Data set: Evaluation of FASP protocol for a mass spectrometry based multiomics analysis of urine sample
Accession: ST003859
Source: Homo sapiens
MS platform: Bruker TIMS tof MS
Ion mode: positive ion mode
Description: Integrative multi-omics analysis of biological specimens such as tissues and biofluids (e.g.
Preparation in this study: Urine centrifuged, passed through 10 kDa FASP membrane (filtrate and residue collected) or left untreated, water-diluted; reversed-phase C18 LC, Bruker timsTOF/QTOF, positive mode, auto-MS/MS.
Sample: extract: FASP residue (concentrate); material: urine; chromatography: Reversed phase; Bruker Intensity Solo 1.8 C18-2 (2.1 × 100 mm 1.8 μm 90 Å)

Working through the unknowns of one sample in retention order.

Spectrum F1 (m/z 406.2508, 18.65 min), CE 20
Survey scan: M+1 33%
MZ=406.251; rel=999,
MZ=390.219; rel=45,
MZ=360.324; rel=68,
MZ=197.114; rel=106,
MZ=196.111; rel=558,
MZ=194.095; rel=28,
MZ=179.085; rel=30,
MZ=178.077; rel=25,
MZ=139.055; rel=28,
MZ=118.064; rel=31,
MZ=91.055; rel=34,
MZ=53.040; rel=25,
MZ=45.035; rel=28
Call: [M+H]+ of C30H31N, probably diAMS, CC(C)(c1ccccc1)c1ccc(Nc2ccc(C(C)(C)c3ccccc3)cc2)cc1.
Candidates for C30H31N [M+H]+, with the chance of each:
- diAMS, CC(C)(c1ccccc1)c1ccc(Nc2ccc(C(C)(C)c3ccccc3)cc2)cc1, p=0.77
- not listed, p=0.23
Annotated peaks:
- 91.055 C7H7+
- 118.064 C8H8N+
- 139.055 C11H7+
- 179.085 C14H11+
- 194.095 C14H12N+
- 196.111 C14H14N+
- 390.219 C29H28N+ (CH4 lost)
- 406.251 C30H32N+ (precursor)

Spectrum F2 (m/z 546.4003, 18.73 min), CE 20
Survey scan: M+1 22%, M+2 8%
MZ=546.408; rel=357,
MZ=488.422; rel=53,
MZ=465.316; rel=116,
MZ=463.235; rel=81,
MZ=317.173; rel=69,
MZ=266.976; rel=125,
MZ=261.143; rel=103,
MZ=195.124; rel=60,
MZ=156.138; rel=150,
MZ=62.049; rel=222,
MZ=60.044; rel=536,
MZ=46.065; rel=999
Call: By mass alone: 156.138 C9H18NO+, 60.044 C2H6NO+, 46.065 C2H8N+.

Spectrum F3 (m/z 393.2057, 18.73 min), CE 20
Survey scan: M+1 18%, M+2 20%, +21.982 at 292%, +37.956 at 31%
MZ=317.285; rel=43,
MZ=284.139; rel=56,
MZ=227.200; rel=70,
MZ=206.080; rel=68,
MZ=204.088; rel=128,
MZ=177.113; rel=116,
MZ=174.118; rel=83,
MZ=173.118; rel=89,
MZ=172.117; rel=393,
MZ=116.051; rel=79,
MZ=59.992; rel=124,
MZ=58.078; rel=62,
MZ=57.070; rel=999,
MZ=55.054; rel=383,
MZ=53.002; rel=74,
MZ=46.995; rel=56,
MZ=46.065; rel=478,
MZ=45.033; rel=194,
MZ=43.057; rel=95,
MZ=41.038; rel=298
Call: Ion formula probably C18H37N2OS3+.
Annotated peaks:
- 41.038 C3H5+
- 45.033 C2H5O+
- 46.065 C2H8N+
- 46.995 CH3S+
- 53.002 C3HO+
- 55.054 C4H7+
- 57.070 C4H9+

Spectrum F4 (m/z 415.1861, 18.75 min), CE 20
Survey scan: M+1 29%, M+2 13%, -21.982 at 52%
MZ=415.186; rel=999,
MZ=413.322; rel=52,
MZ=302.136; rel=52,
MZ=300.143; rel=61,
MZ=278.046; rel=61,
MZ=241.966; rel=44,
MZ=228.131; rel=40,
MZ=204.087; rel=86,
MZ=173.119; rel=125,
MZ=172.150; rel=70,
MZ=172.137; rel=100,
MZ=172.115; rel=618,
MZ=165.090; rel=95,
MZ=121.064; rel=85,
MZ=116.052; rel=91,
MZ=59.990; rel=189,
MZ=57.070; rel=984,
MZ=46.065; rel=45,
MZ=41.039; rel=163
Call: By mass alone: 57.070 C4H9+, 41.039 C3H5+.

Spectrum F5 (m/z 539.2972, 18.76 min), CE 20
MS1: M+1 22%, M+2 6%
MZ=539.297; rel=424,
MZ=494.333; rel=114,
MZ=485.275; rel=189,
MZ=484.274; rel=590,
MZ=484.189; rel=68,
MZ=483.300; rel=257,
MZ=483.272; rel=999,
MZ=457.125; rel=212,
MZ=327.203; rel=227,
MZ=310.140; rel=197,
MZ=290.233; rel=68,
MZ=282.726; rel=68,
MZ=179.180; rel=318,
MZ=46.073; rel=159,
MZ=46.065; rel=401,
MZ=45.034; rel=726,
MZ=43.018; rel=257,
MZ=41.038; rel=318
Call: By mass alone: 46.065 C2H8N+, 41.038 C3H5+.

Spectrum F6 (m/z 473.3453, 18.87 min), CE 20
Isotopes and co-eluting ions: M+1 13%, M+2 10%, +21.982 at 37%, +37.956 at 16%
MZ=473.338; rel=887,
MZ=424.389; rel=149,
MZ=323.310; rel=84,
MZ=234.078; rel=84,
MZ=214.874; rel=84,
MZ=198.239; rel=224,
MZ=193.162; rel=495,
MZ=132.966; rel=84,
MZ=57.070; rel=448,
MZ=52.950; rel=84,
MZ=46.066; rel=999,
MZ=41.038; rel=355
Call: By mass alone: 57.070 C4H9+, 46.066 C2H8N+.

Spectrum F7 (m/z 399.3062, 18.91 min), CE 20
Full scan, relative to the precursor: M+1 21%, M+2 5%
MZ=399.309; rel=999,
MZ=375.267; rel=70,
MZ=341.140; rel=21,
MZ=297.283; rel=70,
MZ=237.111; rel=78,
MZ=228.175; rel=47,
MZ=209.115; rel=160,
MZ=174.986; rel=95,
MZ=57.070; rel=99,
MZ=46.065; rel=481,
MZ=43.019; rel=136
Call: By mass alone: 57.070 C4H9+, 46.065 C2H8N+.

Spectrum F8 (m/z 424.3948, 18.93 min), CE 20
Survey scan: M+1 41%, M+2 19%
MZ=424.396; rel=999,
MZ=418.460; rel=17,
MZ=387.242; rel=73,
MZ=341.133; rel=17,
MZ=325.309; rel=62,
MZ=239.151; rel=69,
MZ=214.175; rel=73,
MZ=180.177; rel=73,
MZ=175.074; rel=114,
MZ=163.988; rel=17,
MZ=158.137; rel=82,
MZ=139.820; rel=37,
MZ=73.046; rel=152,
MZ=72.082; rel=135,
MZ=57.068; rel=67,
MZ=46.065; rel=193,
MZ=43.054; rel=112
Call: By mass alone: 46.065 C2H8N+, 43.054 C3H7+.

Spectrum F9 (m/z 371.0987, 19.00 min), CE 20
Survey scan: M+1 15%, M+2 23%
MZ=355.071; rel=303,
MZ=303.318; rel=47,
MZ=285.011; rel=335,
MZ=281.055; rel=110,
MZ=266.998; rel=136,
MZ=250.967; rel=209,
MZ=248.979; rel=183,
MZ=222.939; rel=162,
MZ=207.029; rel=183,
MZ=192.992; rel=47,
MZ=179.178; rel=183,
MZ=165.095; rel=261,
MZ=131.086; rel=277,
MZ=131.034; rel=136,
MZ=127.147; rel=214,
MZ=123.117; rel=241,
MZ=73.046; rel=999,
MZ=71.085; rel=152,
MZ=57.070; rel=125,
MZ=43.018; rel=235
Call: By mass alone: 123.117 C9H15+, 71.085 C5H11+, 57.070 C4H9+.

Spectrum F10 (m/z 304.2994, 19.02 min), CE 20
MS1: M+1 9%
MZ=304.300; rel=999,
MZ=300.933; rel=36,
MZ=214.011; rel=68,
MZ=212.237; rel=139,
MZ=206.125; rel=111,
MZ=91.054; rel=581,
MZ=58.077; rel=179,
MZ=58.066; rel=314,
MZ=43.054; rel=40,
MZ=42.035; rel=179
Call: Ion formula probably C21H38N+. This scan alone may not settle the call.

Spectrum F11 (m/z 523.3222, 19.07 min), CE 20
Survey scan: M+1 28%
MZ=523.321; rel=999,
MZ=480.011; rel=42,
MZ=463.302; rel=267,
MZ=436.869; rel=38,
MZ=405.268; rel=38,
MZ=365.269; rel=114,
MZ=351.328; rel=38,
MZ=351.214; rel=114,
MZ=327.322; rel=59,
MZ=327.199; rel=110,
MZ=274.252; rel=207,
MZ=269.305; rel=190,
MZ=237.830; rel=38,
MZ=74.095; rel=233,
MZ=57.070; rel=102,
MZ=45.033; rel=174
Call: Neutral losses: C2H4O2 to 463.302. By mass alone: 57.070 C4H9+, 45.033 C2H5O+.

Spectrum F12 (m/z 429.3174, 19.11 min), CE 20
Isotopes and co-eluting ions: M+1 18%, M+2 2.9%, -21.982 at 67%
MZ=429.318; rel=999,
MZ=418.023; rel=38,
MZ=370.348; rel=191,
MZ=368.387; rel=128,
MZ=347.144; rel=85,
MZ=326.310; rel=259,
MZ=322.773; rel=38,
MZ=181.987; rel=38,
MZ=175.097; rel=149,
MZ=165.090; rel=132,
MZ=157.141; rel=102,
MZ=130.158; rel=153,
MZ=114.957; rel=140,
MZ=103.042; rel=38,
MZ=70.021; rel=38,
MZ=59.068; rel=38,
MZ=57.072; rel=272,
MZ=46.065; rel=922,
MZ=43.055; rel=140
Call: By mass alone: 130.158 C8H20N+, 46.065 C2H8N+.

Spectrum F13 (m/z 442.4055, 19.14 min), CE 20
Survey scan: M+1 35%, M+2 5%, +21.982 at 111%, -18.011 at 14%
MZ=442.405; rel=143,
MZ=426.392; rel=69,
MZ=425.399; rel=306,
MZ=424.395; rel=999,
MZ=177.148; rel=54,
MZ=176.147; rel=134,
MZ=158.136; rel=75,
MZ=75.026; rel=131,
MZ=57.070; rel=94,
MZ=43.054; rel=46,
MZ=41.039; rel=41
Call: Neutral losses: H2O to 424.395. By mass alone: 57.070 C4H9+.

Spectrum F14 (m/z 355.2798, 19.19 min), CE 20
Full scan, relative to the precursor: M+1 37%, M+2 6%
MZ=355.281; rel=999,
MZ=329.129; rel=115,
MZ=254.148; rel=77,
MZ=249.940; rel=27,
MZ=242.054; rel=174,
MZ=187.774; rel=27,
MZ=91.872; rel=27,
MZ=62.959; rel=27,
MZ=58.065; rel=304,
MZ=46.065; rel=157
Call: By mass alone: 58.065 C3H8N+, 46.065 C2H8N+.

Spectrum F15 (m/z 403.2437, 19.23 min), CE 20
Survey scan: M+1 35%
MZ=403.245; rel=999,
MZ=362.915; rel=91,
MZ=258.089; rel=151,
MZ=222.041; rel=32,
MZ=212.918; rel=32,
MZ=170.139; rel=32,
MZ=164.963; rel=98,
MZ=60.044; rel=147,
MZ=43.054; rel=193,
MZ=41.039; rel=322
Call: By mass alone: 170.139 C7H16N5+, 60.044 C2H6NO+, 43.054 C3H7+, 41.039 C3H5+.

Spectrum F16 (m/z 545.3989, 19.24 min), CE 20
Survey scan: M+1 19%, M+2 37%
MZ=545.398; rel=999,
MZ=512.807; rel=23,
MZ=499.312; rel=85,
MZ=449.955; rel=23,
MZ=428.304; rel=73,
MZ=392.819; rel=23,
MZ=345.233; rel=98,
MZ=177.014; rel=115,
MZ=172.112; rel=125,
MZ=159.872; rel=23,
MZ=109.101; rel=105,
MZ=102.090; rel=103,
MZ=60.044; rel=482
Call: By mass alone: 109.101 C8H13+, 60.044 C2H6NO+.
